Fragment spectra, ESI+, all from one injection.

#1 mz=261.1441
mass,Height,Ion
84.0445,100,C4H6NO+
86.0962,99,C5H12N+
142.0495,48,C6H8NO3+
198.1127,44,C10H16NO3+ loss of CH5NO2
132.1023,30,C6H14NO2+
130.0487,29,C5H8NO3+
244.1189,15,
152.1068,15,C9H14NO+
120.0805,14,
114.0547,13,C5H8NO2+
169.0854,11,C9H13O3+ loss of C2H8N2O2
102.0554,11,C4H8NO2+
159.0911,8,C10H11N2+
170.1143,7,
Assignment: [M+H]+ of C11H20N2O5; probably gamma-Glutamylleucine, CC(C)CC(NC(=O)CCC(N)C(=O)O)C(=O)O or a near isomer. Likely class: Carboxylic acids and derivatives. Estimated probability 0.89. RT 69 s.
Chance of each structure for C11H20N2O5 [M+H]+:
  gamma-Glutamylleucine, CC(C)CC(NC(=O)CCC(N)C(=O)O)C(=O)O 47%
  gamma-Glu-Ile, CCC(C)C(NC(=O)CCC(N)C(=O)O)C(=O)O 5%
  CC(C)CC(NC(CCC(N)=O)C(=O)O)C(=O)O 4%
  Glu-Leu, CC(C)CC(NC(=O)C(N)CCC(=O)O)C(=O)O 3%
  none of these 41%

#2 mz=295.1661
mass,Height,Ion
120.0804,100,
86.0966,40,C5H12N+
136.0632,28,C7H8N2O+•
166.0866,26,C9H12NO2+
129.1010,17,
165.0543,16,C9H9O3+
147.1127,12,C6H15N2O2+
84.0447,11,C4H6NO+
121.0845,10,
110.0711,9,
130.0863,8,C6H12NO2+
119.0461,6,
107.0507,5,
186.0891,5,
Assignment: Likely formula C15H22N2O4 ([M+H]+, ion C15H23N2O4+). Likely class: Carboxylic acids and derivatives. Estimated probability 0.78. RT 70 s.
Chance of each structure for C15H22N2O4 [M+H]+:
  H-Leu-Tyr-OH, CC(C)CC(N)C(=O)NC(Cc1ccc(O)cc1)C(=O)O 12%
  Ile-Tyr, CCC(C)C(N)C(=O)NC(Cc1ccc(O)cc1)C(=O)O 3%
  none of these 85%

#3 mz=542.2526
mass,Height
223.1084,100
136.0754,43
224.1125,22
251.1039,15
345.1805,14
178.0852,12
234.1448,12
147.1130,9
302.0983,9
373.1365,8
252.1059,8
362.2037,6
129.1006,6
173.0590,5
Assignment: By mass alone: 147.1130 C6H15N2O2+, 136.0754 C8H10NO+. Possible markers: 136.0754 (tyrosine immonium). No confident formula. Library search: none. RT 75 s.

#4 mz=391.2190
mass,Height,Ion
130.0854,100,C6H12NO2+
175.1076,35,C7H15N2O3+
132.1017,32,C6H14NO2+
143.1175,31,C7H15N2O+
185.0927,28,C8H13N2O3+
159.0765,25,C6H11N2O3+
86.0970,21,C5H12N+
189.1236,21,C8H17N2O3+
110.0716,19,C5H8N3+
243.1360,19,C14H17N3O+•
131.0849,16,C10H11+
203.1027,16,C8H15N2O4+
136.0750,16,C8H10NO+
84.0459,15,
Assignment: Ion formula probably C16H31N4O7+. Estimated probability 0.66. RT 75 s.
Chance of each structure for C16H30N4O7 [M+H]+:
  CC(C)CC(NC(=O)CNC(=O)C(NC(=O)C(N)C(C)O)C(C)O)C(=O)O (in silico) 8%
  CCC(C)C(NC(=O)CNC(=O)C(NC(=O)C(N)C(C)O)C(C)O)C(=O)O (in silico) 5%
  none of these 87%

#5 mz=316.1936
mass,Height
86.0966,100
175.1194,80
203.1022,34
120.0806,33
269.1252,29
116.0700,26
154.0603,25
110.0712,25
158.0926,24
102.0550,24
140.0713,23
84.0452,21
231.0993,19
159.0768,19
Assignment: By mass alone: 116.0700 C5H10NO2+, 110.0712 C5H8N3+, 102.0550 C4H8NO2+, 86.0966 C5H12N+. Possible markers: 110.0712 (histidine immonium), 86.0966 (leucine or isoleucine immonium). No confident formula. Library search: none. RT 79 s.

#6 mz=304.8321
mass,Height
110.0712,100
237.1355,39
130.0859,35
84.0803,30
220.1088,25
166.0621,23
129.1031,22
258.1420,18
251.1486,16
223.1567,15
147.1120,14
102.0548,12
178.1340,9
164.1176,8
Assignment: By mass alone: 102.0548 C4H8NO2+, 84.0803 C5H10N+. Possible markers: 84.0803 (lysine or pipecolate immonium). No confident formula. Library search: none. RT 83 s.

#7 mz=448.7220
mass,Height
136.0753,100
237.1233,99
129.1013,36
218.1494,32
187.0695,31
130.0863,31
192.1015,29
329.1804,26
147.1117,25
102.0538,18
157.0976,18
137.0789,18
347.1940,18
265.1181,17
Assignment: By mass alone: 130.0863 C6H12NO2+. No confident formula. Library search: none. RT 84 s.

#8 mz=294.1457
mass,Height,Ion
120.0809,100,
166.0861,62,C9H12NO2+
177.1000,16,
110.0719,10,C5H8N3+
121.0822,10,
175.1170,8,
223.1060,8,
167.0899,7,
136.0729,7,
149.0592,7,C9H9O2+
101.0706,6,C4H9N2O+
147.1104,6,
170.0620,5,
86.0966,5,C5H12N+
Assignment: [M+H]+ of C14H19N3O4; probably Ala-Gly-Phe, CC(N)C(=O)NCC(=O)NC(Cc1ccccc1)C(=O)O or a near isomer. Likely class: Polypeptides. Estimated probability 0.73. RT 88 s.
Chance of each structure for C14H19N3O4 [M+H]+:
  Ala-Gly-Phe, CC(N)C(=O)NCC(=O)NC(Cc1ccccc1)C(=O)O 73%
  none of these 27%

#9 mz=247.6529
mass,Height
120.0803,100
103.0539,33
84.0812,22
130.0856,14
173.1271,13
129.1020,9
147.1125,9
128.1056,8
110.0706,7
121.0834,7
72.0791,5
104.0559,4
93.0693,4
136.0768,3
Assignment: No confident formula. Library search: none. RT 94 s.

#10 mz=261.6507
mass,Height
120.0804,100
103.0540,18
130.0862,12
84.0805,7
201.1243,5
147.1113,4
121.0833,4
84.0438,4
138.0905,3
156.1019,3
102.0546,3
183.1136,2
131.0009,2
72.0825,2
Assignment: No confident formula. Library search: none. RT 106 s.

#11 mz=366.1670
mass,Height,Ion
120.0809,100,
136.0755,96,C8H10NO+
137.0780,14,
86.0962,13,C5H12N+
249.1620,12,
110.0705,9,C5H8N3+
121.0846,7,
84.0442,7,C4H6NO+
223.1550,6,
231.1106,6,
237.1152,6,
204.1396,5,
159.0765,5,C6H11N2O3+
175.1142,5,
Assignment: Ion formula probably C17H24N3O6+. Estimated probability 0.59. RT 107 s.

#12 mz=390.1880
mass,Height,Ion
102.0543,100,C4H8NO2+
231.0964,73,C9H15N2O5+
132.1024,67,C6H14NO2+
168.0644,56,C8H10NO3+
130.0504,55,C5H8NO3+
198.1120,43,C10H16NO3+
84.0438,43,C4H6NO+
197.1277,34,C10H17N2O2+
86.0973,33,
196.0585,29,
244.1183,27,C11H18NO5+
144.0656,26,C6H10NO3+
186.0780,25,C11H10N2O+•
172.0616,22,
Assignment: Likely formula C16H27N3O8 ([M+H]+, ion C16H28N3O8+). Estimated probability 0.73. RT 109 s.

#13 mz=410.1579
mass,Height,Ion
136.0753,100,C8H10NO+
120.0801,35,
217.0818,32,C8H13N2O5+
265.1195,19,C16H15N3O+•
102.0539,14,C4H8NO2+
110.0707,14,C5H8N3+
181.0620,14,
199.0710,14,C8H11N2O4+
247.1054,13,
166.0861,12,C9H12NO2+
202.0856,10,C12H12NO2+
277.1212,9,
175.1194,8,
281.1528,7,
Assignment: [M+H]+ of C18H23N3O8; a weak lead is Asp-Glu-Phe, NC(CC(=O)O)C(=O)NC(CCC(=O)O)C(=O)NC(Cc1ccccc1)C(=O)O or something close to it. A better scan would help confirm this. Estimated probability 0.53. RT 110 s.
Chance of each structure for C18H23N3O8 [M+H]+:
  Asp-Glu-Phe, NC(CC(=O)O)C(=O)NC(CCC(=O)O)C(=O)NC(Cc1ccccc1)C(=O)O 53%
  none of these 47%

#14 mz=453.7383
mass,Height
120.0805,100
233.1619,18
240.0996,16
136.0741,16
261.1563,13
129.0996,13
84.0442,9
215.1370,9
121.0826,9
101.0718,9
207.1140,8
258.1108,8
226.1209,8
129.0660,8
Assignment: By mass alone: 129.0660 C5H9N2O2+, 84.0442 C4H6NO+. No confident formula. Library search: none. RT 112 s.

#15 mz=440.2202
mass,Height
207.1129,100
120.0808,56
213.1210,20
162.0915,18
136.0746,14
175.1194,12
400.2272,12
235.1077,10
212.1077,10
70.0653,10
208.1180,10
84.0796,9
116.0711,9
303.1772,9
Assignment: By mass alone: 116.0711 C5H10NO2+, 70.0653 C4H8N+. No confident formula. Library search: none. RT 127 s.

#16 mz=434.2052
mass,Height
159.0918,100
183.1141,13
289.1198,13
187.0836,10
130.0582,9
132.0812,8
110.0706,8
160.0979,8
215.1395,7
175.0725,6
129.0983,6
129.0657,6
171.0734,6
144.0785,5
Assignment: By mass alone: 159.0918 C10H11N2+, 132.0812 C9H10N+, 129.0657 C5H9N2O2+, 110.0706 C5H8N3+. Possible markers: 159.0918 (tryptophan immonium). Candidate ion formulas, none certain: C23H29N3NaO4+ (score 0.20, explains 87%). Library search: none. RT 127 s.

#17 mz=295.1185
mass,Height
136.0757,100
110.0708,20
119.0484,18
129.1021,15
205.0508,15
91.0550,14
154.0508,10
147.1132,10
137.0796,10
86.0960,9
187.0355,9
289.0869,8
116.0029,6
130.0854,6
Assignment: By mass alone: 136.0757 C8H10NO+, 110.0708 C5H8N3+, 86.0960 C5H12N+. Possible markers: 136.0757 (tyrosine immonium), 110.0708 (histidine immonium). No confident formula. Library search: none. RT 130 s.

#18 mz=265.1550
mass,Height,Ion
120.0809,100,
72.0801,46,C4H10N+
110.0713,22,
129.1013,17,
166.0878,11,
136.0736,10,
84.0791,10,
130.1021,9,
103.0536,9,C8H7+
86.0979,7,
147.1125,7,C6H15N2O2+
149.0625,7,
159.0894,5,
Assignment: [M+H]+ of C14H20N2O3; probably Phenylalanylvaline, CC(C)C(NC(=O)C(N)Cc1ccccc1)C(=O)O or a near isomer. Likely class: Carboxylic acids and derivatives. A better scan would help confirm this. Estimated probability 0.74. RT 132 s.
Chance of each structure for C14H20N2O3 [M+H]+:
  Phenylalanylvaline, CC(C)C(NC(=O)C(N)Cc1ccccc1)C(=O)O 74%
  none of these 26%

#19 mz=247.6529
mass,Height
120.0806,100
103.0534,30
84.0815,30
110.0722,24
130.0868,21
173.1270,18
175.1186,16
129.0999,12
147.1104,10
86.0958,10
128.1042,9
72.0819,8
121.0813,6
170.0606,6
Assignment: No confident formula. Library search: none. RT 134 s.

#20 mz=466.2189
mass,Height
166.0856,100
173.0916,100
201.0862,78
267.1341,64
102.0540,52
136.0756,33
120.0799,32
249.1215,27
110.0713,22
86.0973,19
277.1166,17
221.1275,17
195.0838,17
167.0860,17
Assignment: By mass alone: 173.0916 C7H13N2O3+, 167.0860 C13H11+, 136.0756 C8H10NO+, 110.0713 C5H8N3+. Possible markers: 136.0756 (tyrosine immonium), 110.0713 (histidine immonium). No confident formula. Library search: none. RT 136 s.

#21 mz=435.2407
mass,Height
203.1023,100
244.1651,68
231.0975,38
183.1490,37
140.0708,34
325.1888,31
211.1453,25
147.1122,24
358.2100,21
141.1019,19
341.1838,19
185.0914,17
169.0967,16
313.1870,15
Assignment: Likely magnesium adduct ion: MgC15H38N3O8Na+. Estimated probability 0.59. RT 137 s.

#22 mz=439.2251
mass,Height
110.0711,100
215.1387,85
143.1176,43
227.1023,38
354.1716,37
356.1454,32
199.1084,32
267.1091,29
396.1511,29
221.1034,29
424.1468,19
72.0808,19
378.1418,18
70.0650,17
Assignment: By mass alone: 143.1176 C7H15N2O+, 110.0711 C5H8N3+, 72.0808 C4H10N+, 70.0650 C4H8N+. Possible markers: 110.0711 (histidine immonium), 70.0650 (proline immonium). No confident formula. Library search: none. RT 139 s.

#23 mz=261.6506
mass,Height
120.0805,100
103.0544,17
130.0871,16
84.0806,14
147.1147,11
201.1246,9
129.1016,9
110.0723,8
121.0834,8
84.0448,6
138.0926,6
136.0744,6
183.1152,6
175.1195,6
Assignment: No confident formula. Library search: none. RT 139 s.

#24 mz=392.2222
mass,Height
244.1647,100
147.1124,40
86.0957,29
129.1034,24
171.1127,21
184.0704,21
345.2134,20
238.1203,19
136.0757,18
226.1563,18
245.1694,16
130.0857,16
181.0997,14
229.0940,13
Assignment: By mass alone: 171.1127 C8H15N2O2+, 147.1124 C6H15N2O2+, 136.0757 C8H10NO+, 86.0957 C5H12N+. Possible markers: 136.0757 (tyrosine immonium). No confident formula. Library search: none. RT 142 s.

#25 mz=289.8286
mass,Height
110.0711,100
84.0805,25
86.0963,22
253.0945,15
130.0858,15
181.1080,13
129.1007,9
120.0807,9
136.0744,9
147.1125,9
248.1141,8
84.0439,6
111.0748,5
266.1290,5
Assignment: By mass alone: 86.0963 C5H12N+, 84.0805 C5H10N+, 84.0439 C4H6NO+. Possible markers: 86.0963 (leucine or isoleucine immonium), 84.0805 (lysine or pipecolate immonium). No confident formula. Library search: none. RT 143 s.

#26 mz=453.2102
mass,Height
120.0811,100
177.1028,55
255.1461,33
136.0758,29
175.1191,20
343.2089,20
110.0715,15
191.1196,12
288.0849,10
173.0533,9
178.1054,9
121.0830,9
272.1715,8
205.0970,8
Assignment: By mass alone: 136.0758 C8H10NO+. Possible markers: 136.0758 (tyrosine immonium). No confident formula. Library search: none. RT 145 s.

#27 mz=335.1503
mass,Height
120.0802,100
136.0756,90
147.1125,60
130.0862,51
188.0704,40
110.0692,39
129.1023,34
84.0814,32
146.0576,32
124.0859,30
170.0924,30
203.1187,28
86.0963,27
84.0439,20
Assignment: By mass alone: 136.0756 C8H10NO+, 130.0862 C6H12NO2+, 86.0963 C5H12N+, 84.0814 C5H10N+, 84.0439 C4H6NO+. Possible markers: 136.0756 (tyrosine immonium), 86.0963 (leucine or isoleucine immonium), 84.0814 (lysine or pipecolate immonium). No confident formula. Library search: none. RT 145 s.

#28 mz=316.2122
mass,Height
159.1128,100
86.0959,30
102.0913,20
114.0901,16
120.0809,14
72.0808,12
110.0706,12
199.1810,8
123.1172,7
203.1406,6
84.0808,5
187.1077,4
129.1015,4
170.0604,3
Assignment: Composition C16H30NO5+; not identified further. A better scan would help confirm this. Much of the strong signal is not assigned to this ion. RT 146 s.

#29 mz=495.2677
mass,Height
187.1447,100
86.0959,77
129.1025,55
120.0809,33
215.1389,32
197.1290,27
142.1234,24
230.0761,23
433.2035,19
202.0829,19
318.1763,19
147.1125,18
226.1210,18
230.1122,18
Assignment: By mass alone: 147.1125 C6H15N2O2+, 86.0959 C5H12N+. No confident formula. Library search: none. RT 147 s.

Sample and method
Organism or sample type: Mus musculus
Instrument: impact
Sample: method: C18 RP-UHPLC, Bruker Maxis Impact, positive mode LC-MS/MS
